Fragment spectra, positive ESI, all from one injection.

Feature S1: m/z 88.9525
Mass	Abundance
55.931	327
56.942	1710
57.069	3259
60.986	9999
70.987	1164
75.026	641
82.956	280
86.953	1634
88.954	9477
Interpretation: Reads as inorganic or metal-containing ion. Observed at 10.9 min.

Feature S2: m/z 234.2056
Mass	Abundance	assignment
56.050	546	C3H6N+
56.965	524
57.069	662	C4H9+
58.066	1526	C3H8N+
74.060	1650	C3H8NO+
77.006	471
84.957	484
118.083	577
122.080	828	C4H12NO3+
169.938	575
170.936	613
186.184	7114	C11H24NO+ (loss of CH4O2)
216.195	561	C12H26NO2+ (loss of H2O)
234.206	9999	C12H28NO3+ (precursor)
Interpretation: C12H28NO3+; most likely C12H27NO3 as [M+H]+. No structure assigned. Observed at 10.4 min.
Ranked candidates for C12H27NO3 [M+H]+: N,N-bis(2-hydroxyethyl)octan-1-amine oxide, CCCCCCCC[N+]([O-])(CCO)CCO: 52%; CCCCC(CC)C[N+]([O-])(CCO)CCO (in silico): 3%; other: 45%

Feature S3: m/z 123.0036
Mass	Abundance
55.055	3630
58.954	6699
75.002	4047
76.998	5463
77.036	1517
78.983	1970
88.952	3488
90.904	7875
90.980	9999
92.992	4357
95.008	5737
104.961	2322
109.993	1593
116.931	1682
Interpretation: Reads as inorganic or metal-containing ion. This scan alone may not settle the call. Observed at 10.4 min.

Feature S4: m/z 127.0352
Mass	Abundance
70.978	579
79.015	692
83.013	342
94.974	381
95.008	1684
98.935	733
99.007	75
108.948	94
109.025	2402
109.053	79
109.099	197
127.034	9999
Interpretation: Probably not a sample metabolite as such: magnesium adduct ion, MgC3H7N2O2+. This scan alone may not settle the call. Observed at 10.7 min.

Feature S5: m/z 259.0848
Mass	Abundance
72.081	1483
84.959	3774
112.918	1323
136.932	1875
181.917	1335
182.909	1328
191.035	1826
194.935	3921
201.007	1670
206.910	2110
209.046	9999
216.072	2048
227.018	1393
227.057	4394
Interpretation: Reads as metal adduct ion. This scan alone may not settle the call. Observed at 10.6 min.

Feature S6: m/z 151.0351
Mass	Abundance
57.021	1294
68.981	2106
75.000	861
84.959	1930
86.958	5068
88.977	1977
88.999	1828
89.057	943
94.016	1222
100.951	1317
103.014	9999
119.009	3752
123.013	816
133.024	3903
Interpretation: Neutral losses: H2O to 133.024, CH4O to 119.009. Observed at 10.5 min.

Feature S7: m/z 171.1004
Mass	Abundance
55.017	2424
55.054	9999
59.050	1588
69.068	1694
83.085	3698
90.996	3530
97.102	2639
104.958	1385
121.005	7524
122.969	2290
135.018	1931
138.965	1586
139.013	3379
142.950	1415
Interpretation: Ion formula C9H15O3+; adduct and structure open. Some main peaks are unassigned, so the spectrum may be mixed. Observed at 10.6 min.

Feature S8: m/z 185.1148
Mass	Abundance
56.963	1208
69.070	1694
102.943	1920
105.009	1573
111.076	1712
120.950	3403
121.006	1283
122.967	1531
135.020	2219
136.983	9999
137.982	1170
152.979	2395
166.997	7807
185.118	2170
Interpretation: Best ion formula, uncertain: C10H17O3+. This scan alone may not settle the call. Some main peaks are unassigned, so the spectrum may be mixed. Observed at 10.4 min.

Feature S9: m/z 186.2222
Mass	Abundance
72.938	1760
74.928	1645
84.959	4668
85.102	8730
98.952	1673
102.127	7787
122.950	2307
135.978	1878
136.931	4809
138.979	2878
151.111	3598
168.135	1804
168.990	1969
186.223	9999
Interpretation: Best ion formula, uncertain: C12H28N+. Some main peaks are unassigned, so the spectrum may be mixed. Observed at 10.3 min.

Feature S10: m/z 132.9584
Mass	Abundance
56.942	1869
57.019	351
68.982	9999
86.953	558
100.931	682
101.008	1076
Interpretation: Reads as inorganic or metal-containing ion. Observed at 11.0 min.

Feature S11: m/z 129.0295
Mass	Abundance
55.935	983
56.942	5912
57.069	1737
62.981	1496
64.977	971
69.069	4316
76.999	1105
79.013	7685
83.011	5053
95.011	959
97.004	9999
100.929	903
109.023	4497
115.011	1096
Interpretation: Neutral losses: HF to 109.023, CH4O to 97.004. Observed at 10.4 min.

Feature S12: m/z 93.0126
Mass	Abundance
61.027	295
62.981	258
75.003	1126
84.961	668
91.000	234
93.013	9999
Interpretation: Neutral losses: H2O to 75.003. Observed at 10.2 min.

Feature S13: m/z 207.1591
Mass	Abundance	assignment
57.071	9106	C4H9+
83.084	2152	C6H11+
84.959	4577
88.978	660
89.061	9999	C4H9O2+
101.094	2481
123.075	974
126.957	1564
133.083	1451
142.978	720
160.984	1582
166.018	811
174.983	660
175.025	525
Interpretation: [M+H]+ of C10H22O4; best candidate, uncertain: Triethylene glycol monobutyl ether, CCCCOCCOCCOCCO. This scan alone may not settle the call. Observed at 10.5 min.
Ranked candidates for C10H22O4 [M+H]+: Triethylene glycol monobutyl ether, CCCCOCCOCCOCCO: 54%; other: 46%

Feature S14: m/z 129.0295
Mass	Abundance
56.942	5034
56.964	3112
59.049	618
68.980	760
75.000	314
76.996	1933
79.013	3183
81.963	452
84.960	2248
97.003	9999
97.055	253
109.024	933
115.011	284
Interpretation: Neutral losses: CH4O to 97.003. Observed at 11.0 min.

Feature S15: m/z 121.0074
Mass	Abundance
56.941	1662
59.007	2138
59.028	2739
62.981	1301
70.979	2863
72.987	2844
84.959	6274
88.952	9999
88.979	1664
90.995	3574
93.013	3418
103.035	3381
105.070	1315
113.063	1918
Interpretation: Reads as inorganic or metal-containing ion. This scan alone may not settle the call. Observed at 10.4 min.

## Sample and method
Sample origin: Mus musculus
MS platform: 6545 Q-TOF LC/MS
Material: bronchoalveolar lavage fluid
Treatment: sham (no EV treatment)
Health: ARDS model
Extract: chloroform-methanol-water (1:3:1)
Latitude and longitude as deposited: 40.00 N, 83.02 W
Study: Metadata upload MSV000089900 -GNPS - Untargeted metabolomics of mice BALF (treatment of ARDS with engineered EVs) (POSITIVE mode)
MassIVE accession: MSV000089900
